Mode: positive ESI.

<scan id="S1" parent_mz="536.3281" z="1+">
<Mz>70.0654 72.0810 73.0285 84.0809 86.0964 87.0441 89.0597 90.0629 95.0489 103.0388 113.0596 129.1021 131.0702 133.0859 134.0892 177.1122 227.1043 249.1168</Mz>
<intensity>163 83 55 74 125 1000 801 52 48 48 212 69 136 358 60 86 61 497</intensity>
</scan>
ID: Likely formula C22H46O13 ([M+NH4]+, ion C22H50NO13+). This scan alone may not settle the call. (p = 0.73). Observed at 2.7 min.
Peak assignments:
  73.0285: C3H5O2+
  87.0441: C4H7O2+
  89.0597: C4H9O2+
  95.0489: C6H7O+
  103.0388: C4H7O3+
  113.0596: C6H9O2+
  131.0702: C6H11O3+
  177.1122: C8H17O4+

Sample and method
Organism or sample type: Homo sapiens
Mass spectrometer: Q Exactive
Study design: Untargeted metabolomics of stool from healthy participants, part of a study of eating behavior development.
Clinical group: healthy
Extract: ethanol-water (9:1)
Method: C18 RP-UHPLC, Q Exactive, positive mode
Material: stool
Data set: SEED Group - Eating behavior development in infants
